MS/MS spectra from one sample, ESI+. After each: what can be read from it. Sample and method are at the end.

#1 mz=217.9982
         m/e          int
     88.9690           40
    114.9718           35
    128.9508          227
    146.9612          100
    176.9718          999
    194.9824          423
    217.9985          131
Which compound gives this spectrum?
Likely inorganic or metal-containing ion. (p = 0.80). It comes off at 1671 s.

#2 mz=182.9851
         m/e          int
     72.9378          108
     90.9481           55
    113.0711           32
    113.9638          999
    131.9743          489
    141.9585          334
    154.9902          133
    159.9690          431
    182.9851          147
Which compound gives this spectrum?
Likely inorganic or metal-containing ion. (p = 0.80). It comes off at 1671 s.

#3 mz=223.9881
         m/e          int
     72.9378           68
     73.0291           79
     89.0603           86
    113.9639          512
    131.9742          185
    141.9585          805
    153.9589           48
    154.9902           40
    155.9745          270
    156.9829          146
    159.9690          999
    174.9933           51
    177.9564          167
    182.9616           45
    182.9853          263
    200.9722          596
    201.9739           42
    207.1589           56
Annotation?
Likely inorganic or metal-containing ion. (p = 0.80). It comes off at 1671 s.

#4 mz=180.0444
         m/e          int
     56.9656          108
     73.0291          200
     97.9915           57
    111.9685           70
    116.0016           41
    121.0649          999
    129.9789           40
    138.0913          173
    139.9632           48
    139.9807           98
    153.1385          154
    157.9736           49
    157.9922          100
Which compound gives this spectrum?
Fragments with one fitting formula: 73.0291 C3H5O2+. No formula scored well. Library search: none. It comes off at 1671 s.

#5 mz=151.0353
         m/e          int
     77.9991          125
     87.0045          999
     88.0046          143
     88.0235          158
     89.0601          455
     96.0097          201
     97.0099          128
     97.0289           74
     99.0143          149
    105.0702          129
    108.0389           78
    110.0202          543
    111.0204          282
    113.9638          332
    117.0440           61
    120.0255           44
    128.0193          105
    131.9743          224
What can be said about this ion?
Fragments with one fitting formula: 97.0289 C5H5O2+. No formula scored well. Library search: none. It comes off at 1672 s.

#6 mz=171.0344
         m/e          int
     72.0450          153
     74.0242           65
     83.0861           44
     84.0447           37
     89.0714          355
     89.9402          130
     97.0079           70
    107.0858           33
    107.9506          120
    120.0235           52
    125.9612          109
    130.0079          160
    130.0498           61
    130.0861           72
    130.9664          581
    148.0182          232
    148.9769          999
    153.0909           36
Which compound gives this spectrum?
No formula scored well. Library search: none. It comes off at 1673 s.

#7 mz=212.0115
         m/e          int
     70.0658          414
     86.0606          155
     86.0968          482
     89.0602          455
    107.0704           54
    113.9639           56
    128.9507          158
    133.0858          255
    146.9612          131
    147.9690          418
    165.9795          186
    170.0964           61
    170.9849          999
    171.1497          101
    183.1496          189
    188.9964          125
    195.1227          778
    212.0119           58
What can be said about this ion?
Likely metal adduct ion. (p = 0.66). It comes off at 1673 s.

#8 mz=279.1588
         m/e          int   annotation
     57.0707          155      C4H9+
     87.0445           62    C4H7O2+
    149.0232          999    C8H5O3+
    150.0267           43
    214.9221           38
    279.1572           40 C16H23O4+ precursor
What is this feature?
[M+H]+ of C16H22O4; a weak lead is Diisobutyl phthalate, CC(C)COC(=O)c1ccccc1C(=O)OCC(C)C or something close to it. Class: Benzene and substituted derivatives. (p = 0.53). It comes off at 1673 s.
Structure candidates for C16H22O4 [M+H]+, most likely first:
- Dibutyl phthalate, CCCCOC(=O)c1ccccc1C(=O)OCCCC, p=30%
- Diisobutyl phthalate, CC(C)COC(=O)c1ccccc1C(=O)OCC(C)C, p=14%
- MEHP, CCCCC(CC)COC(=O)c1ccccc1C(=O)O, p=6%
- Octyl hydrogen phthalate, CCCCCCCCOC(=O)c1ccccc1C(=O)O, p=4%
- other, p=46%

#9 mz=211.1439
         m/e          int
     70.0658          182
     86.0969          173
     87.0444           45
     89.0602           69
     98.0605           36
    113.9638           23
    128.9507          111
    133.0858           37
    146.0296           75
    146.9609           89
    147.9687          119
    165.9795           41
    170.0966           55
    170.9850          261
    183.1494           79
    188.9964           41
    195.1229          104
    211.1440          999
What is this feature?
Ion C11H19N2O2+, likely [M+H]+ of C11H18N2O2; structure open. It comes off at 1673 s.

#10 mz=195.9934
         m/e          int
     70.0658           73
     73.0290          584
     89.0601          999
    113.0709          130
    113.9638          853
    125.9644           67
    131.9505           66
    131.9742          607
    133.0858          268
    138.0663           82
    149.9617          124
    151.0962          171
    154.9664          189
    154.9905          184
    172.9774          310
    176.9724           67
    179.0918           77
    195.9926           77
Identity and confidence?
Likely inorganic or metal-containing ion. (p = 0.80). It comes off at 1674 s.

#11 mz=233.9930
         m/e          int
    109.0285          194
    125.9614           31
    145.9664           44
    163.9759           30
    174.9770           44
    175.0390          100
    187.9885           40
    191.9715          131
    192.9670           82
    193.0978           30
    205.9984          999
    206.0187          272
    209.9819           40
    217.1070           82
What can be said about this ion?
Losses from the precursor: CO to 205.9984. Tentative formulas, best first: C3H10NO7P2+ 0.09. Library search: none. It comes off at 1674 s.

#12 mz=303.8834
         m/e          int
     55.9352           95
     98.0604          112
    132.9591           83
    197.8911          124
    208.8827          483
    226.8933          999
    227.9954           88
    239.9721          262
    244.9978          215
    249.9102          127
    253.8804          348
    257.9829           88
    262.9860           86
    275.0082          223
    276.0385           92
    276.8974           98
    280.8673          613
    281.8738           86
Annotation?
Likely inorganic or metal-containing ion. (p = 0.65). It comes off at 1674 s.

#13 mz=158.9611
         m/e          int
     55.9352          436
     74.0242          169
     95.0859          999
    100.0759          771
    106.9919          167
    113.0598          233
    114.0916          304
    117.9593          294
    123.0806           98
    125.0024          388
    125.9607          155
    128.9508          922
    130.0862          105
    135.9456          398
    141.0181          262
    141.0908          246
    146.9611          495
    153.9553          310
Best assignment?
Losses from the precursor: CH2O to 128.9508. No formula scored well. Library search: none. It comes off at 1674 s.

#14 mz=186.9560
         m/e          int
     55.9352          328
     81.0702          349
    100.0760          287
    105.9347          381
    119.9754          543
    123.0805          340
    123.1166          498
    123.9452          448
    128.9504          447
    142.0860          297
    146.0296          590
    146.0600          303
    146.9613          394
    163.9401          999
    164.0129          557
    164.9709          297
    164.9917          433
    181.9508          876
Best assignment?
No formula scored well. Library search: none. It comes off at 1675 s.

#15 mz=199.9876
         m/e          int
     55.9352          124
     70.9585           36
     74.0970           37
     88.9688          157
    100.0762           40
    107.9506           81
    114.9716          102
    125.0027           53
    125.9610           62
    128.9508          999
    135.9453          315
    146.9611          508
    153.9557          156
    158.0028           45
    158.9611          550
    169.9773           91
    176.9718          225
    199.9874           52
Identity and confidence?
Likely inorganic or metal-containing ion. (p = 0.80). It comes off at 1675 s.

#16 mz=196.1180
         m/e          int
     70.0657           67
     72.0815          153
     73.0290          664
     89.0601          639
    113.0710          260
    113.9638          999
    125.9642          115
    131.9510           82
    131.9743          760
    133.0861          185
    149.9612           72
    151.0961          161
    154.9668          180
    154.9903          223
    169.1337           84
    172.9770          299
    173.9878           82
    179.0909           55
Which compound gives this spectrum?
The ion is C7H18NO5+. Much of the strong signal is not assigned to this ion. It comes off at 1676 s.

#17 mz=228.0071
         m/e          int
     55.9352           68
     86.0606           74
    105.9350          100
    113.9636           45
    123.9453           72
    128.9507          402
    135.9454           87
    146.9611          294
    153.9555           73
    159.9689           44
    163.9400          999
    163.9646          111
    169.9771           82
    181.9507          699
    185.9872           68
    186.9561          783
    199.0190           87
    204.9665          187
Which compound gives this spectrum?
Likely inorganic or metal-containing ion. (p = 0.80). It comes off at 1676 s.

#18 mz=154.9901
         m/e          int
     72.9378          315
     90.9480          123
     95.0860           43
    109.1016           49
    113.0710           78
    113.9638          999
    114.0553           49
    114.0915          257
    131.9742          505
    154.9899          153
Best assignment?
Likely inorganic or metal-containing ion. (p = 0.80). It comes off at 1677 s.

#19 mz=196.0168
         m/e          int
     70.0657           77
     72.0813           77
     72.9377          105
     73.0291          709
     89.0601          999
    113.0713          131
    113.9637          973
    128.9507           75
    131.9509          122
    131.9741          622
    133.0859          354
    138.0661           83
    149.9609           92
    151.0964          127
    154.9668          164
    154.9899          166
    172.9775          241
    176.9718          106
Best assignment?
Reads as iron adduct ion (FeC6H10N3O+). (p = 0.94). It comes off at 1677 s.

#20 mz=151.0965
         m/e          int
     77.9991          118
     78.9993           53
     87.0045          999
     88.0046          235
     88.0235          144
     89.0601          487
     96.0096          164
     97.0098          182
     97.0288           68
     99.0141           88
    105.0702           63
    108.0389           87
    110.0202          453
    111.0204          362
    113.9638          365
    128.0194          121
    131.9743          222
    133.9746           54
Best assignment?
Tentative composition C6H15O4+. Possibly formed in the source. Much of the strong signal is not assigned to this ion. It comes off at 1677 s.

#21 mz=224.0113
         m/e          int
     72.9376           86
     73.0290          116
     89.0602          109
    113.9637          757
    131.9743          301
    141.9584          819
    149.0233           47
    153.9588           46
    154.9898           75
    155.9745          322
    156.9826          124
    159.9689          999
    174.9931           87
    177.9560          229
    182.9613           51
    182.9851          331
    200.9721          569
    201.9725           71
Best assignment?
Likely inorganic or metal-containing ion. (p = 0.80). It comes off at 1677 s.

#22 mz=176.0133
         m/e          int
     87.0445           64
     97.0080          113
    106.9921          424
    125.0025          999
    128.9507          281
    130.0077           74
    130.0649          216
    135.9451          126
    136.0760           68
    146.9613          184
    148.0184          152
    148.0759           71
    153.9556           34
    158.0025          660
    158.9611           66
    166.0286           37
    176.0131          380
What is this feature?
Losses from the precursor: H2O to 158.0025, CO to 148.0184. Fragments with one fitting formula: 87.0445 C4H7O2+. No formula scored well. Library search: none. It comes off at 1677 s.

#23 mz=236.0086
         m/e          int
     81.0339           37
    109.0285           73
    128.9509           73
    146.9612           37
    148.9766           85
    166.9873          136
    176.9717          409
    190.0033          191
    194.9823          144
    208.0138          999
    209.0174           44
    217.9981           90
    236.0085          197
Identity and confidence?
Likely inorganic or metal-containing ion. (p = 0.80). It comes off at 1678 s.

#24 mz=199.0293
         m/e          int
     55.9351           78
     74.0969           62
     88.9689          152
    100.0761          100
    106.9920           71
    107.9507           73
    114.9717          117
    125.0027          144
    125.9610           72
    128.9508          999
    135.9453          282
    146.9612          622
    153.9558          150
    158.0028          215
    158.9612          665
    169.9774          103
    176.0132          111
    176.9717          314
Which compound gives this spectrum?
Likely inorganic or metal-containing ion. (p = 0.80). It comes off at 1678 s.

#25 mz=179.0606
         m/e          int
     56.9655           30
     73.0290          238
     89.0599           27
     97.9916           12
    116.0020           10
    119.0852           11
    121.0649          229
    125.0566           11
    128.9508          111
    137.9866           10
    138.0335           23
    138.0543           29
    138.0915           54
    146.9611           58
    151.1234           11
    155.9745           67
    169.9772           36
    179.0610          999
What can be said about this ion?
Fragments with one fitting formula: 73.0290 C3H5O2+. No formula scored well. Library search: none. It comes off at 1678 s.

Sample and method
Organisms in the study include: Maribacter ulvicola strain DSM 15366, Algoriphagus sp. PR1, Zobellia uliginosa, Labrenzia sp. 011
Medium: marine broth
Extract: SPE with methanol steps (20, 50, 100%)
Study: SPE extracts of four marine bacteria cultured in marine broth
